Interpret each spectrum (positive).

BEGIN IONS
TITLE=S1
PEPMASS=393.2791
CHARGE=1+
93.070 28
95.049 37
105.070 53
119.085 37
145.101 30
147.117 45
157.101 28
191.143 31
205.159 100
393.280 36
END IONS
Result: Ion formula probably C27H37O2+. Confidence 0.81. Elutes at 8.0 min.
Peak formulas, by exact mass: 393.280 = precursor | 205.159 = C14H21O+ (loss of C13H16O) | 191.143 = C13H19O+ | 157.101 = C12H13+ | 147.117 = C11H15+ | 145.101 = C11H13+ | 119.085 = C9H11+ | 105.070 = C8H9+ | 95.049 = C6H7O+ | 93.070 = C7H9+

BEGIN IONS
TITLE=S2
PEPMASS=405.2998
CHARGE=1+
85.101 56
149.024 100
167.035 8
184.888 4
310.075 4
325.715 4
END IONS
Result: Tentatively 2-O-(6-methylheptyl) 1-O-nonyl benzene-1,2-dicarboxylate, CCCCCCCCCOC(=O)c1ccccc1C(=O)OCCCCCC(C)C or a related isomer (C25H40O4, [M+H]+). Confidence 0.52. Elutes at 9.2 min.
Peak formulas, by exact mass: 167.035 = C8H7O4+ | 149.024 = C8H5O3+ | 85.101 = C6H13+

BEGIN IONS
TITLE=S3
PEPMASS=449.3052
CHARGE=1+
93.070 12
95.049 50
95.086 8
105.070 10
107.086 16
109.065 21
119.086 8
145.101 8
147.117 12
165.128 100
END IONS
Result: Candidate ion formulas, none certain: C30H41O3+ 0.81. Under C30H41O3+: peaks explained: 165.128 C11H17O+, 147.117 C11H15+, 145.101 C11H13+, 119.086 C9H11+, 109.065 C7H9O+, 107.086 C8H11+, 105.070 C8H9+, 95.086 C7H11+, 95.049 C6H7O+, 93.070 C7H9+. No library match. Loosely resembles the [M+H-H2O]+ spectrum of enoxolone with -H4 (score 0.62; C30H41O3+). Elutes at 8.6 min.

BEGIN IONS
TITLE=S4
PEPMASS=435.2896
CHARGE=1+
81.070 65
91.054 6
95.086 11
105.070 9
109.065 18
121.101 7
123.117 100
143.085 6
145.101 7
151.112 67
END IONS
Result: Ion formula probably C29H39O3+. Confidence 0.74. Elutes at 8.2 min.
Peak formulas, by exact mass: 151.112 = C10H15O+ | 145.101 = C11H13+ | 143.085 = C11H11+ | 123.117 = C9H15+ | 121.101 = C9H13+ | 109.065 = C7H9O+ | 105.070 = C8H9+ | 95.086 = C7H11+ | 91.054 = C7H7+ | 81.070 = C6H9+

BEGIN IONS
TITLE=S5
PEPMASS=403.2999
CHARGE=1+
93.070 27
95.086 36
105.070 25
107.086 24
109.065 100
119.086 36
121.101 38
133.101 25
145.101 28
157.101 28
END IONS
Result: Candidate ion formulas, none certain: C29H39O+ 0.76; C21H43N2O3S+ 0.24. Under C29H39O+: assigned ions: 157.101 C12H13+, 145.101 C11H13+, 133.101 C10H13+, 121.101 C9H13+, 119.086 C9H11+, 109.065 C7H9O+, 107.086 C8H11+, 105.070 C8H9+, 95.086 C7H11+, 93.070 C7H9+. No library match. Elutes at 9.3 min.

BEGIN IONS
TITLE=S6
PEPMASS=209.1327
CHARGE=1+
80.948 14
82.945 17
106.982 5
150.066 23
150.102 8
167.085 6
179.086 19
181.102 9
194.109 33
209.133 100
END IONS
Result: Ion formula probably C16H17+. The call may need more than this one scan. Elutes at 9.1 min.

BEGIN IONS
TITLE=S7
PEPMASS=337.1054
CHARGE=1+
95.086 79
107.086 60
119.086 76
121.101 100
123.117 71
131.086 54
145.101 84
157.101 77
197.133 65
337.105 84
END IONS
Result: By mass alone: 157.101 C12H13+, 145.101 C11H13+, 131.086 C10H11+, 123.117 C9H15+, 121.101 C9H13+, 119.086 C9H11+, 107.086 C8H11+, 95.086 C7H11+. Candidate ion formulas, none certain: C18H18NaO5+ 0.22. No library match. Elutes at 8.1 min.

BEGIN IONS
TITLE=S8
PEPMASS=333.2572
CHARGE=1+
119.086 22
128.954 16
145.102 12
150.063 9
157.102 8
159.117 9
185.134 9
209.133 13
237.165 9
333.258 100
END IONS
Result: Ion formula probably C25H33+. This ion alone may not settle the call. Confidence 0.65. Elutes at 9.1 min.
Peak formulas, by exact mass: 333.258 = precursor | 237.165 = C18H21+ (loss of C7H12) | 209.133 = C16H17+ (loss of C9H16) | 185.134 = C14H17+ (loss of C11H16) | 159.117 = C12H15+ (loss of C13H18) | 157.102 = C12H13+ (loss of C13H20) | 145.102 = C11H13+ (loss of C14H20) | 119.086 = C9H11+

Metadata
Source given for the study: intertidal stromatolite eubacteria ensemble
MS platform: Q Exactive
Preparation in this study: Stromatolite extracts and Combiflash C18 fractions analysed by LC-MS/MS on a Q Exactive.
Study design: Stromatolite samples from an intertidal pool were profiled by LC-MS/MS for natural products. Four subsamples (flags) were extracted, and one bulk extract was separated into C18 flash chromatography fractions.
Setting: intertidal pool
Dataset: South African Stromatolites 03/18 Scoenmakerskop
